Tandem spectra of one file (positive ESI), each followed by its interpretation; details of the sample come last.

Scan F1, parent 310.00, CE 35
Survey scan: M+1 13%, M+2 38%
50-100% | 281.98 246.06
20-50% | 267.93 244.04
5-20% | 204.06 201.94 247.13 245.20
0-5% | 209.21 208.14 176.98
Likely inorganic or metal-containing ion. A better scan would help confirm this. RT = 56.5 min

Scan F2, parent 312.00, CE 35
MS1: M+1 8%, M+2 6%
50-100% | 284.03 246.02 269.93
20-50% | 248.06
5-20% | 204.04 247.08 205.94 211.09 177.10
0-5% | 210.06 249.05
Likely inorganic or metal-containing ion. A better scan would help confirm this. RT = 56.5 min

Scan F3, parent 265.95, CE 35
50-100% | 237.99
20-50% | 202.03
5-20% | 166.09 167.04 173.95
Likely inorganic or metal-containing ion. A better scan would help confirm this. RT = 56.5 min

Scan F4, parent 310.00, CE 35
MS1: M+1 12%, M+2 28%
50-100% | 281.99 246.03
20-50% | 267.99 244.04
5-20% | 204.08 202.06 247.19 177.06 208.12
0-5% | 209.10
Likely inorganic or metal-containing ion. A better scan would help confirm this. RT = 56.5 min

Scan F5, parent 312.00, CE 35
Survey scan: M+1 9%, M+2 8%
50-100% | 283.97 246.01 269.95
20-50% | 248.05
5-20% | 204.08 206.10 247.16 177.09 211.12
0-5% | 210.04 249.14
Likely inorganic or metal-containing ion. A better scan would help confirm this. RT = 56.5 min

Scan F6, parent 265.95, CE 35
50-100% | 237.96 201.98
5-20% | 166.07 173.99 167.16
Likely inorganic or metal-containing ion. A better scan would help confirm this. RT = 56.5 min

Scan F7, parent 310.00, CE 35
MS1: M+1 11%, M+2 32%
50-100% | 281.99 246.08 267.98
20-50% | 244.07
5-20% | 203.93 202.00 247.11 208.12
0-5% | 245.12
Likely inorganic or metal-containing ion. A better scan would help confirm this. RT = 56.5 min

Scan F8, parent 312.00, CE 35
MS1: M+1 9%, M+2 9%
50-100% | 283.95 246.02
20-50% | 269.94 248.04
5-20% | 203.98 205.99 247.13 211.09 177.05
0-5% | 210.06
Likely inorganic or metal-containing ion. A better scan would help confirm this. RT = 56.6 min

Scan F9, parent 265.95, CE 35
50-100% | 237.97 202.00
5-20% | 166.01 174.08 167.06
Likely inorganic or metal-containing ion. A better scan would help confirm this. RT = 56.6 min

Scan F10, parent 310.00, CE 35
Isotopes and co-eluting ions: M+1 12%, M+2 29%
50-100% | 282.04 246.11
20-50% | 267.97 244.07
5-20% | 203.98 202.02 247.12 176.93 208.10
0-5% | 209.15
Likely inorganic or metal-containing ion. A better scan would help confirm this. RT = 56.6 min

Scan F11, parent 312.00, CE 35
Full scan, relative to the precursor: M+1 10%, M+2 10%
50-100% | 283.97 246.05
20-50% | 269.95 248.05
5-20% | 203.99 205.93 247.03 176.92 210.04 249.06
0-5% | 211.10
Likely inorganic or metal-containing ion. A better scan would help confirm this. RT = 56.6 min

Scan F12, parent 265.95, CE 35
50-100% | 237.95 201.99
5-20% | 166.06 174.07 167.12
Likely inorganic or metal-containing ion. A better scan would help confirm this. RT = 56.6 min

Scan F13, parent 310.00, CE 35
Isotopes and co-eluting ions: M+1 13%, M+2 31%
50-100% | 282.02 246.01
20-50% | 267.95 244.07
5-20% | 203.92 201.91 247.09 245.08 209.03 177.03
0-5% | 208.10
Likely inorganic or metal-containing ion. A better scan would help confirm this. RT = 56.6 min

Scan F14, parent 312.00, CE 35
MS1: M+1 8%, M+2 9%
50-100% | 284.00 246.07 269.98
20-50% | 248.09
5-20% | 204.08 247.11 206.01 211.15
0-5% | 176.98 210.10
Likely inorganic or metal-containing ion. A better scan would help confirm this. RT = 56.6 min

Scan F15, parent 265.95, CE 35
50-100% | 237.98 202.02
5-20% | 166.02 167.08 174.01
Likely inorganic or metal-containing ion. A better scan would help confirm this. RT = 56.6 min

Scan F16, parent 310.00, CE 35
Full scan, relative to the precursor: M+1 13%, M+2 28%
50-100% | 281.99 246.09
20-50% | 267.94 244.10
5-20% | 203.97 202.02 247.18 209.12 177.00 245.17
Likely inorganic or metal-containing ion. A better scan would help confirm this. RT = 56.6 min

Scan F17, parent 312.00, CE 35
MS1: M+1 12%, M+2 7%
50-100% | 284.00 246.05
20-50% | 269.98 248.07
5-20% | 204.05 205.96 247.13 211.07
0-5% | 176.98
Likely inorganic or metal-containing ion. A better scan would help confirm this. RT = 56.6 min

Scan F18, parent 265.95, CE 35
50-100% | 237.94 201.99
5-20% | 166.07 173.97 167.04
Likely inorganic or metal-containing ion. A better scan would help confirm this. RT = 56.6 min

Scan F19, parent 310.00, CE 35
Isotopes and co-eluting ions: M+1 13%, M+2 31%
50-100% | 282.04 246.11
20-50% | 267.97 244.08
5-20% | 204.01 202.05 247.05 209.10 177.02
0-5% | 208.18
Likely inorganic or metal-containing ion. A better scan would help confirm this. RT = 56.6 min

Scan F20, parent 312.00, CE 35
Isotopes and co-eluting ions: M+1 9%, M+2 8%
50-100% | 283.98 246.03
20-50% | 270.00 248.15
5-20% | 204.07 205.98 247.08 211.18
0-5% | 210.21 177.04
Likely inorganic or metal-containing ion. A better scan would help confirm this. RT = 56.7 min

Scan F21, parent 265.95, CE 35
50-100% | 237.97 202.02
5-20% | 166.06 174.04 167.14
Likely inorganic or metal-containing ion. A better scan would help confirm this. RT = 56.7 min

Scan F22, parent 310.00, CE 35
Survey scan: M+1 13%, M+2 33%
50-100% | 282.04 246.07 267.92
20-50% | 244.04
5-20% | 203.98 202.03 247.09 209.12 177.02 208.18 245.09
Likely inorganic or metal-containing ion. A better scan would help confirm this. RT = 56.7 min

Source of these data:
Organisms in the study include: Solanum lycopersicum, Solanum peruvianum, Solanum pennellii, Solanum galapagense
Instrument: LTQ-FT (Thermo Fisher Scientific)
This injection: organism: Solanum galapagense; cultivar: LA1408; tissue: fruit
Title: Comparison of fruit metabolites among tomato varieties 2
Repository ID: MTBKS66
